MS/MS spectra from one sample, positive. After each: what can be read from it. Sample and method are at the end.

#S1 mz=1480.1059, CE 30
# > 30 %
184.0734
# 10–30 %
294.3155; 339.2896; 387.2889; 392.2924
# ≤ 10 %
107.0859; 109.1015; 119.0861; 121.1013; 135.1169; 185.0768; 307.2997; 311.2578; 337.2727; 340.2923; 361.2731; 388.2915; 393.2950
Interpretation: Low-mass fragments fit 135.1169 C10H15+, 121.1013 C9H13+, 119.0861 C9H11+, 109.1015 C8H13+, 107.0859 C8H11+. It comes off at 616 s.

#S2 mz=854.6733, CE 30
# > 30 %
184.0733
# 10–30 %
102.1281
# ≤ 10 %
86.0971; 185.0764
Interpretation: Low-mass fragments fit 102.1281 C6H16N+, 86.0971 C5H12N+. It comes off at 616 s.

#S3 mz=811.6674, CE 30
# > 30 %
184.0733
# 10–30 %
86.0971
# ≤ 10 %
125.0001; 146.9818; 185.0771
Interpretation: Probably SM 42:3;O2, C47H91N2O6P, as [M+H]+. It comes off at 617 s.
Annotated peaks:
  86.0971: C5H12N+
  184.0733: C5H15NO4P+

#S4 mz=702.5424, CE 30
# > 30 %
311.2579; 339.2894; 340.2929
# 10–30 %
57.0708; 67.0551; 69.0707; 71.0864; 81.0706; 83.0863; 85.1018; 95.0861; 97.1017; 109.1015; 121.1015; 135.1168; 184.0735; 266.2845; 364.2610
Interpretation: The ion is C39H77NO7P+. Likely class: Glycerophospholipids. It comes off at 618 s.
Annotated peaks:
  57.0708: C4H9+
  67.0551: C5H7+
  69.0707: C5H9+
  71.0864: C5H11+
  81.0706: C6H9+
  83.0863: C6H11+
  85.1018: C6H13+
  95.0861: C7H11+
  97.1017: C7H13+
  109.1015: C8H13+
  121.1015: C9H13+
  135.1168: C10H15+
  184.0735: C5H15NO4P+
  266.2845: C18H36N+

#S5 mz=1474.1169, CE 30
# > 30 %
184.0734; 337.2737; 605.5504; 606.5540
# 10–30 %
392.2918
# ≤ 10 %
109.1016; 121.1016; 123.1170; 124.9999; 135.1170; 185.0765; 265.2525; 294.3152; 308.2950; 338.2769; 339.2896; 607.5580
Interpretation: Low-mass fragments fit 121.1016 C9H13+, 109.1016 C8H13+. It comes off at 619 s.

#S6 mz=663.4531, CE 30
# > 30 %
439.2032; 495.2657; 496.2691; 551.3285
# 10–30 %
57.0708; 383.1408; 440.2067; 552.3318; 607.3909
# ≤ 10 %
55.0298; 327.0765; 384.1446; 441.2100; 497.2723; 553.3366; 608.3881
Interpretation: [M+H]+ of C42H63O4P, probably Tris(2,4-di-tert-butylphenyl)phosphate, CC(C)(C)c1ccc(OP(=O)(Oc2ccc(C(C)(C)C)cc2C(C)(C)C)Oc2ccc(C(C)(C)C)cc2C(C)(C)C)c(C(C)(C)C)c1. It comes off at 621 s.

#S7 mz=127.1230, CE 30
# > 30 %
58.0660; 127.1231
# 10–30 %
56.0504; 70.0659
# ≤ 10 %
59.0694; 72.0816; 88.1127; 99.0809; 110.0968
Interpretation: Likely formula C7H14N2 ([M+H]+, ion C7H15N2+). It comes off at 621 s.
Annotated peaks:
  56.0504: C3H6N+ (C4H9N lost)
  58.0660: C3H8N+ (C4H7N lost)
  70.0659: C4H8N+ (C3H7N lost)
  72.0816: C4H10N+ (C3H5N lost)
  88.1127: C5H14N+ (C2HN lost)
  127.1231: C7H15N2+ (precursor)

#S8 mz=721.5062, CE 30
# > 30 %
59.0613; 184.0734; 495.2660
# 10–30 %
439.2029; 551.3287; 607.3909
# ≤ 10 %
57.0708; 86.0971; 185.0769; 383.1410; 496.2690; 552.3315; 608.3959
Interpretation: Ion formula probably C44H70N2O4P+. Another ion of the same compound would help confirm this. It comes off at 622 s.
Annotated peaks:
  59.0613: C2H7N2+
  86.0971: C5H12N+
  184.0734: C5H15NO4P+

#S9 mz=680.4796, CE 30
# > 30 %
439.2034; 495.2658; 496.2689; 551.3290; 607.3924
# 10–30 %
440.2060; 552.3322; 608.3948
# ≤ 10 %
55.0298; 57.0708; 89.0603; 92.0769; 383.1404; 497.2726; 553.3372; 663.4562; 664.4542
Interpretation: Ion formula probably C42H67NO4P+. It comes off at 622 s.

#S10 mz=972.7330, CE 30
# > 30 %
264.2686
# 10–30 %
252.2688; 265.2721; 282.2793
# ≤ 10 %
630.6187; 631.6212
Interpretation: The ion is C54H102NO13+. It comes off at 622 s.

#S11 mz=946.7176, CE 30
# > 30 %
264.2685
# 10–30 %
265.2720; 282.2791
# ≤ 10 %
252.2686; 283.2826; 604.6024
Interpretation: The ion is C52H100NO13+. It comes off at 623 s.

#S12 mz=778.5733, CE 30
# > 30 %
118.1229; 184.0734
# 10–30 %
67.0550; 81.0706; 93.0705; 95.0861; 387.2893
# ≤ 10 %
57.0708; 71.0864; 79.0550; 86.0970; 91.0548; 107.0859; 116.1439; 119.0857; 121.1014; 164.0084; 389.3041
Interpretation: Probably PE O-40:6, C45H80NO7P, as [M+H]+. It comes off at 623 s.
Annotated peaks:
  57.0708: C4H9+
  67.0550: C5H7+
  71.0864: C5H11+
  79.0550: C6H7+
  81.0706: C6H9+
  86.0970: C5H12N+
  91.0548: C7H7+
  93.0705: C7H9+
  95.0861: C7H11+
  107.0859: C8H11+
  116.1439: C7H18N+
  118.1229: C6H16NO+
  119.0857: C9H11+
  121.1014: C9H13+
  184.0734: C5H15NO4P+

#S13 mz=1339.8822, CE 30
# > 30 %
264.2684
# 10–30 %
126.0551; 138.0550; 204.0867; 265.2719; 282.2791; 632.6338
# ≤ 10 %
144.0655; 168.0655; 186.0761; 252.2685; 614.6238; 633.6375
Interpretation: The ion is C68H127N2O23+. It comes off at 624 s.

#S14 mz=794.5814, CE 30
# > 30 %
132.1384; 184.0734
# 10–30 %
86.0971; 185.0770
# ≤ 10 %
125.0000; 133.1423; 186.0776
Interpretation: Low-mass fragments fit 132.1384 C7H18NO+, 86.0971 C5H12N+. It comes off at 624 s.

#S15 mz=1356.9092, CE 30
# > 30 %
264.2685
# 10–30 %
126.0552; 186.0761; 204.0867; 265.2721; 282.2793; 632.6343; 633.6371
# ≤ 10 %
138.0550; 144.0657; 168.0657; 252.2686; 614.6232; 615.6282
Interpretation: Ion formula probably C68H130N3O23+. It comes off at 625 s.

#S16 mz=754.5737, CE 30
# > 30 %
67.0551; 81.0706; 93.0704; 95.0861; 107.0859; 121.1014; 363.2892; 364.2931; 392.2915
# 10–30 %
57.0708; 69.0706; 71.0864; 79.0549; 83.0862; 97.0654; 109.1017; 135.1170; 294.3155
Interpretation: The ion is C43H81NO7P+. Likely class: Glycerophospholipids. It comes off at 626 s.
Annotated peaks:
  57.0708: C4H9+
  67.0551: C5H7+
  69.0706: C5H9+
  71.0864: C5H11+
  79.0549: C6H7+
  81.0706: C6H9+
  83.0862: C6H11+
  93.0704: C7H9+
  95.0861: C7H11+
  97.0654: C6H9O+
  107.0859: C8H11+
  109.1017: C8H13+
  121.1014: C9H13+
  135.1170: C10H15+

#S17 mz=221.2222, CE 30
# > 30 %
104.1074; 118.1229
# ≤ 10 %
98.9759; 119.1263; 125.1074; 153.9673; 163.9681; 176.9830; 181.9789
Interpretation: Low-mass fragments fit 118.1229 C6H16NO+, 104.1074 C5H14NO+. Possible markers: 104.1074 (choline). It comes off at 626 s.

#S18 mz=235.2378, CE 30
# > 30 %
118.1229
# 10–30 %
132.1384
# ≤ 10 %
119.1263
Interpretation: Ion formula probably C12H31N2O2+. This spectrum alone may not be enough to confirm it. It comes off at 628 s.
Annotated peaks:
  118.1229: C6H16NO+
  132.1384: C7H18NO+

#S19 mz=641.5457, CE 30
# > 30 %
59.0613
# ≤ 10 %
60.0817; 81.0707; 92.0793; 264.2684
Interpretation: Ion formula probably C37H73N2O6+. Another ion of the same compound would help confirm this. It comes off at 628 s.
Annotated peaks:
  59.0613: C2H7N2+

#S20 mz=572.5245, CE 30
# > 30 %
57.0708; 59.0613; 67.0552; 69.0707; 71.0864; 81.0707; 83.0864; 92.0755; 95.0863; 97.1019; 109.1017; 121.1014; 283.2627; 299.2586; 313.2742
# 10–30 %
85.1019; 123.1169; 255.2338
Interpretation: Ion formula probably C34H70NO5+. It comes off at 629 s.
Annotated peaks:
  57.0708: C4H9+
  67.0552: C5H7+
  69.0707: C5H9+
  71.0864: C5H11+
  81.0707: C6H9+
  83.0864: C6H11+
  85.1019: C6H13+
  95.0863: C7H11+
  97.1019: C7H13+
  109.1017: C8H13+
  121.1014: C9H13+
  123.1169: C9H15+
  255.2338: C16H31O2+
  299.2586: C18H35O3+
  313.2742: C19H37O3+

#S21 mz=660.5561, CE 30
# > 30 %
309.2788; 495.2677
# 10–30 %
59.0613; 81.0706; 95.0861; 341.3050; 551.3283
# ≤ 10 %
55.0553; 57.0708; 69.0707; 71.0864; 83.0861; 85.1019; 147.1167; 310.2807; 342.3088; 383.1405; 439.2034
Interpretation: Ion formula probably C41H74NO5+. It comes off at 629 s.

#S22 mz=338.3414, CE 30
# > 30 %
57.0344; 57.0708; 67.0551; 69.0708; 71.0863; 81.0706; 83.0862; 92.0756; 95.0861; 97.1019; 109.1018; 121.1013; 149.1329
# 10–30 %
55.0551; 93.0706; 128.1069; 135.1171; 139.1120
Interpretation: Probably FA 22:1 amide, C22H43NO, as [M+H]+. A better scan would help confirm this. It comes off at 630 s.
Annotated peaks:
  55.0551: C4H7+
  57.0344: C3H5O+
  57.0708: C4H9+
  67.0551: C5H7+
  69.0708: C5H9+
  71.0863: C5H11+
  81.0706: C6H9+
  83.0862: C6H11+
  93.0706: C7H9+
  95.0861: C7H11+
  97.1019: C7H13+
  109.1018: C8H13+
  121.1013: C9H13+
  128.1069: C7H14NO+
  135.1171: C10H15+
  139.1120: C9H15O+
  149.1329: C11H17+

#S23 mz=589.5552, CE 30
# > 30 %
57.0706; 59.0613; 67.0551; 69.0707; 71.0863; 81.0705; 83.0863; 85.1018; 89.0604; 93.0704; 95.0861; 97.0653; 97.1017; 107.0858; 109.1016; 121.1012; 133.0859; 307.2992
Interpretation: Likely formula C39H72O3 ([M+H]+, ion C39H73O3+). It comes off at 630 s.
Annotated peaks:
  57.0706: C4H9+
  67.0551: C5H7+
  69.0707: C5H9+
  71.0863: C5H11+
  81.0705: C6H9+
  83.0863: C6H11+
  85.1018: C6H13+
  93.0704: C7H9+
  95.0861: C7H11+
  97.0653: C6H9O+
  97.1017: C7H13+
  107.0858: C8H11+
  109.1016: C8H13+
  121.1012: C9H13+
Possible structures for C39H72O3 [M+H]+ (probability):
  CCCCCCCCC=CCCCCCCCC(=O)CCCOC(=O)CCCCCCCC=CCCCCCCCC (in silico), p=0.12
  19-(hydroxymethyl)octatriaconta-9,29-diene-18,21-dione, CCCCCCCCC=CCCCCCCCC(=O)CC(CO)C(=O)CCCCCCCC=CCCCCCCCC, p=0.07
  CCCCCCCCC=CCCCCCCCC(=O)C(C)(CO)C(=O)CCCCCCCC=CCCCCCCCC, p=0.06
  none of these, p=0.75

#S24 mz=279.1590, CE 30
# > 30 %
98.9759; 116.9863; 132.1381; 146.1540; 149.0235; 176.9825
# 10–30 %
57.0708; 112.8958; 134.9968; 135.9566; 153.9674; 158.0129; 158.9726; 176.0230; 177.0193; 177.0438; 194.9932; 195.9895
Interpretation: The ion is C16H23O4+. Much of the strong signal is not assigned to this ion. It comes off at 630 s.

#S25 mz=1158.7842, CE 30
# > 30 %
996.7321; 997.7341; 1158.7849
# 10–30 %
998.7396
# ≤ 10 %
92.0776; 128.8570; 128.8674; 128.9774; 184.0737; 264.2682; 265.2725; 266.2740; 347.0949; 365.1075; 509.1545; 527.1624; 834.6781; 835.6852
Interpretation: Ion formula probably C60H113NNaO18+. Likely class: Sphingolipids. It comes off at 631 s.
Annotated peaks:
  184.0737: C10H11NNaO+
  264.2682: C16H35NNa+
  365.1075: C12H22NaO11+
  1158.7849: C60H113NNaO18+ (precursor)

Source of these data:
Organism or sample type: Homo sapiens
Mass spectrometer: Thermo Q Exactive Orbitrap
Study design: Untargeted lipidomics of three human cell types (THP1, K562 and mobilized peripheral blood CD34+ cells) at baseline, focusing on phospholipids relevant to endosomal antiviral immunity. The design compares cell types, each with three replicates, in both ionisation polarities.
Strain: THP1
Genotype: IFITM3 overexpression
Material: cultured cells
This injection: chromatography: Reversed phase; ACQUITY UPLC HSS T3 (150 x 2.1mm,1.8um); group: THP1 Oe-IFITM3
Data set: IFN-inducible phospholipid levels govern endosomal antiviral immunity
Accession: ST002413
